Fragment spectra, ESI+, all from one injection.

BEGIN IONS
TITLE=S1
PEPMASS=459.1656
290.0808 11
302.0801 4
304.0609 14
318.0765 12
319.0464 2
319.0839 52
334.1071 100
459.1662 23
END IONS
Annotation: Ranked ion formulas (unconfirmed): C25H23N4O5+ (score 0.25, explains 100%). Collision energy 27.5.

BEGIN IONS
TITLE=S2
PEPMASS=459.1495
53.0396 4
69.0344 4
81.0343 10 C5H5O+
85.0292 5 C4H5O2+
97.0290 5 C5H5O2+
99.0446 100 C5H7O2+
109.0290 2
117.0550 8 C5H9O3+
127.0391 4
145.0493 3
261.0965 4 C11H17O7+
END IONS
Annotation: Ion formula probably C20H27O12+. Confidence 0.81. Collision energy 27.5.

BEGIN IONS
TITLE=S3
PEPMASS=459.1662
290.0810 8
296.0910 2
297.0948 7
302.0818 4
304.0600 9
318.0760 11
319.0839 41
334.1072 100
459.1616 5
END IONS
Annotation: Ranked ion formulas (unconfirmed): C25H23N4O5+ (score 0.32, explains 92%). Collision energy 27.5.

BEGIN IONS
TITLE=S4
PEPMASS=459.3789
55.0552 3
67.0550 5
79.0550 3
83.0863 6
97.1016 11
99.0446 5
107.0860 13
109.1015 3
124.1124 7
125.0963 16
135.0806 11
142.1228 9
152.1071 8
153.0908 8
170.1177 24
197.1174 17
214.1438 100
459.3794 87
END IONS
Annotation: Ranked ion formulas (unconfirmed): C25H51N2O5+ (score 0.72, explains 83%). If C25H51N2O5+: fragment formulas: 214.1438 C11H20NO3+, 197.1174 C11H17O3+, 170.1177 C9H16NO2+, 153.0908 C9H13O2+, 152.1071 C9H14NO+, 142.1228 C8H16NO+, 135.0806 C9H11O+, 125.0963 C8H13O+, 124.1124 C8H14N+, 107.0860 C8H11+, 99.0446 C5H7O2+, 97.1016 C7H13+, 83.0863 C6H11+, 67.0550 C5H7+. Collision energy 27.5.

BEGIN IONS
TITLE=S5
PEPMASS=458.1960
292.0971 2
320.0917 29 C19H14NO4+
321.0992 5
334.1081 5 C20H16NO4+
336.1228 100 C20H18NO4+
458.1975 9 precursor
END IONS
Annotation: Ion C28H28NO5+, likely [M]+ of C28H28NO5; structure open. Confidence 0.73. Collision energy 27.5.

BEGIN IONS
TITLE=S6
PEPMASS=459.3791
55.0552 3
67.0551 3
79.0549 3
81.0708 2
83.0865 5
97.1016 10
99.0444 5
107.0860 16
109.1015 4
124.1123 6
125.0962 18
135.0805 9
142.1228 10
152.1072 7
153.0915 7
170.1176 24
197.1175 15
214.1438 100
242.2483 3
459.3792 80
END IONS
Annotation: Ranked ion formulas (unconfirmed): C25H51N2O5+ (score 0.72, explains 88%). If C25H51N2O5+: fragments: 214.1438 C11H20NO3+, 197.1175 C11H17O3+, 170.1176 C9H16NO2+, 153.0915 C9H13O2+, 152.1072 C9H14NO+, 142.1228 C8H16NO+, 135.0805 C9H11O+, 125.0962 C8H13O+, 124.1123 C8H14N+, 107.0860 C8H11+, 99.0444 C5H7O2+, 97.1016 C7H13+, 83.0865 C6H11+. Collision energy 27.5.

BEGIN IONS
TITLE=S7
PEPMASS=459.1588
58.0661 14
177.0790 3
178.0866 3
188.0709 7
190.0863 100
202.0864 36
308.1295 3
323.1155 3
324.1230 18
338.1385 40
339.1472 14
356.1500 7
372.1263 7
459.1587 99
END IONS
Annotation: Ranked ion formulas (unconfirmed): C23H27N2O6S+ (score 0.64, explains 89%). If right, neutral C23H26N2O6S, [M+H]+. If C23H27N2O6S+: fragments: 372.1263 C20H22NO4S+, 356.1500 C20H22NO5+, 338.1385 C20H20NO4+, 324.1230 C19H18NO4+, 202.0864 C12H12NO2+, 190.0863 C11H12NO2+, 188.0709 C11H10NO2+, 58.0661 C3H8N+. Collision energy 27.5.

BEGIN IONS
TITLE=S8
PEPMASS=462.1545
121.0652 1
165.0912 5 C10H13O2+
166.0944 2
320.0909 11 C19H14NO4+
322.1062 2
334.1062 5
336.1225 10 C20H18NO4+
346.1084 1
349.0956 2
358.1045 2
362.1000 10
374.1019 10 C22H16NO5+ (loss of C4H8O2)
375.1118 2
376.1173 4 C22H18NO5+ (loss of C4H6O2)
386.1021 5 C23H16NO5+ (loss of C3H8O2)
388.1162 7
402.1353 2
403.1446 1
404.1117 9 C23H18NO6+ (loss of C3H6O)
418.1270 5
430.1243 2
432.1078 59 C24H18NO7+ (loss of C2H6)
446.1234 2
447.1297 13
462.1533 100 precursor
END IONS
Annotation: Ion C26H24NO7+, likely [M+H]+ of C26H23NO7; structure open. Confidence 0.85. Collision energy 27.5.

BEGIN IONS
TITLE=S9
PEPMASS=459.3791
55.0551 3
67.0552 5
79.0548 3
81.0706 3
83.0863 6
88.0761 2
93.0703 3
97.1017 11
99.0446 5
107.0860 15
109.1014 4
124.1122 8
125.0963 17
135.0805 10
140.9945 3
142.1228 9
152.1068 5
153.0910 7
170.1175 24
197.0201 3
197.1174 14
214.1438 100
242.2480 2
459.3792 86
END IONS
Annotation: Ranked ion formulas (unconfirmed): C25H51N2O5+ (score 0.71, explains 89%). If C25H51N2O5+: main product ions: 214.1438 C11H20NO3+, 197.1174 C11H17O3+, 170.1175 C9H16NO2+, 153.0910 C9H13O2+, 152.1068 C9H14NO+, 142.1228 C8H16NO+, 135.0805 C9H11O+, 125.0963 C8H13O+, 124.1122 C8H14N+, 109.1014 C8H13+, 107.0860 C8H11+, 99.0446 C5H7O2+, 97.1017 C7H13+, 83.0863 C6H11+, 67.0552 C5H7+. Collision energy 27.5.

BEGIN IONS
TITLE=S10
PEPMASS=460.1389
320.0913 12 C19H14NO4+
321.1007 1
322.1073 7 C19H16NO4+
323.1164 1
336.1231 4 C20H18NO4+
338.1377 5
356.0933 1
360.1239 4 C22H18NO4+
361.1335 3
374.1024 4 C22H16NO5+ (loss of C4H6O2)
384.0888 2
386.1015 1
388.1197 1
389.1258 50 C23H19NO5+•
398.1034 1
402.0974 12 C23H16NO6+ (loss of C3H6O)
416.1116 8 C24H18NO6+ (loss of C2H4O)
417.1209 5 C24H19NO6+•
418.1281 20 C24H20NO6+ (loss of C2H2O)
432.1424 8
444.1087 2 C25H18NO7+ (loss of CH4)
460.1394 100 precursor
END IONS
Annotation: Ion formula probably C26H22NO7+. Confidence 0.87. Collision energy 27.5.
Structure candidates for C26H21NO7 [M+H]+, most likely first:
- COc1cc(OC)c(OC)cc1C=C1Oc2c(ccc3c2C(c2cccnc2)CC(=O)O3)C1=O 15%
- COc1ccc(C2CC(=O)Oc3ccc4c(c32)OC(=Cc2cccnc2)C4=O)c(OC)c1OC 10%
- COc1ccc(C=C2Oc3c(ccc4c3C(c3ccncc3)CC(=O)O4)C2=O)c(OC)c1OC 4%
- COc1ccc(C=C2Oc3c(ccc4c3C(c3cccnc3)CC(=O)O4)C2=O)c(OC)c1OC 3%
- COc1cc(C=C2Oc3c(ccc4c3C(c3cccnc3)CC(=O)O4)C2=O)cc(OC)c1OC 3%
- other 65%

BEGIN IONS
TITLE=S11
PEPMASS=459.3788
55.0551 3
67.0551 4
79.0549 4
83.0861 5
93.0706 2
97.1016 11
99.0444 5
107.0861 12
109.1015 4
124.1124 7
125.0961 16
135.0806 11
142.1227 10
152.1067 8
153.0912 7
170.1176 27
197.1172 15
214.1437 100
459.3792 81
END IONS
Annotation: Ranked ion formulas (unconfirmed): C25H51N2O5+ (score 0.74, explains 94%). If C25H51N2O5+: assigned ions: 214.1437 C11H20NO3+, 197.1172 C11H17O3+, 170.1176 C9H16NO2+, 153.0912 C9H13O2+, 152.1067 C9H14NO+, 142.1227 C8H16NO+, 135.0806 C9H11O+, 125.0961 C8H13O+, 124.1124 C8H14N+, 107.0861 C8H11+, 99.0444 C5H7O2+, 97.1016 C7H13+, 83.0861 C6H11+. Collision energy 27.5.

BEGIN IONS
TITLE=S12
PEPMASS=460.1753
292.0964 3
320.0916 100 C19H14NO4+
460.1752 18 precursor
END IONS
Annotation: Ion formula probably C27H26NO6+. Confidence 0.57. Collision energy 27.5.

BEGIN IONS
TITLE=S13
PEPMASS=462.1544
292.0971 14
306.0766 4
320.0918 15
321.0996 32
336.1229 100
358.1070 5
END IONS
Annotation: Ranked ion formulas (unconfirmed): C26H24NO7+ (score 0.81, explains 96%). If C26H24NO7+: assigned ions: 358.1070 C22H16NO4+, 336.1229 C20H18NO4+, 320.0918 C19H14NO4+, 292.0971 C18H14NO3+. Collision energy 27.5.

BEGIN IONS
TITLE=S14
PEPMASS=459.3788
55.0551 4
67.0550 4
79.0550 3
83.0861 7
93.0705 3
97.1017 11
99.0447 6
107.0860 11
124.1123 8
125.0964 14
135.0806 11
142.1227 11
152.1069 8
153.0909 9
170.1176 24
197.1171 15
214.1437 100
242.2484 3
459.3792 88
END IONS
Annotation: Ranked ion formulas (unconfirmed): C25H51N2O5+ (score 0.74, explains 89%). If C25H51N2O5+: assigned ions: 214.1437 C11H20NO3+, 197.1171 C11H17O3+, 170.1176 C9H16NO2+, 153.0909 C9H13O2+, 152.1069 C9H14NO+, 142.1227 C8H16NO+, 135.0806 C9H11O+, 125.0964 C8H13O+, 124.1123 C8H14N+, 107.0860 C8H11+, 99.0447 C5H7O2+, 97.1017 C7H13+, 83.0861 C6H11+, 67.0550 C5H7+. Collision energy 27.5.

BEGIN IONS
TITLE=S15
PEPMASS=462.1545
121.0652 1
165.0912 5 C10H13O2+
166.0944 2
320.0909 11 C19H14NO4+
322.1062 2
334.1062 5
336.1225 10 C20H18NO4+
346.1084 1
349.0956 2
358.1045 2
362.1000 10
374.1019 10 C22H16NO5+ (loss of C4H8O2)
375.1118 2
376.1173 4 C22H18NO5+ (loss of C4H6O2)
386.1021 5 C23H16NO5+ (loss of C3H8O2)
388.1162 7
402.1353 2
403.1446 1
404.1117 9 C23H18NO6+ (loss of C3H6O)
418.1270 5
430.1243 2
432.1078 59 C24H18NO7+ (loss of C2H6)
446.1234 2
447.1297 13
462.1533 100 precursor
END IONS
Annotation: Ion C26H24NO7+, likely [M+H]+ of C26H23NO7; structure open. Confidence 0.85. Collision energy 27.5.

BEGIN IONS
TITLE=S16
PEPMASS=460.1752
292.0959 4
320.0916 100 C19H14NO4+
460.1768 17 precursor
END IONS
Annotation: Ion formula probably C27H26NO6+. Confidence 0.57. Collision energy 27.5.

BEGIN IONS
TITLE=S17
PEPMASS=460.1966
107.0494 2
177.0786 4
283.1196 2
298.1437 100 C18H20NO3+
460.2004 6 precursor
END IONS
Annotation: Ion C24H30NO8+, likely [M+H]+ of C24H29NO8; structure open. Confidence 0.77. Collision energy 27.5.

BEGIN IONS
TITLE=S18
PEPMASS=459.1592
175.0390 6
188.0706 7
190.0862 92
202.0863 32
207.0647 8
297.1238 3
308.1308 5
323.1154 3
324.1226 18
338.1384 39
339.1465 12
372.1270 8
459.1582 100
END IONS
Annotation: Ranked ion formulas (unconfirmed): C23H27N2O6S+ (score 0.25, explains 96%). Collision energy 27.5.

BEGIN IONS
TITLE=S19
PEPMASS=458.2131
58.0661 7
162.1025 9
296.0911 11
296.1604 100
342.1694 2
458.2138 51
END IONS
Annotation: Losses from the precursor: C6H10O5 to 296.1604. Small ions: 162.1025 C9H12N3+. Ranked ion formulas (unconfirmed): C20H32N3O9+ (score 0.20, explains 80%). Collision energy 27.5.

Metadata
Organism listed for the study: Coptis chinensis
Instrument: Q Exactive
Title: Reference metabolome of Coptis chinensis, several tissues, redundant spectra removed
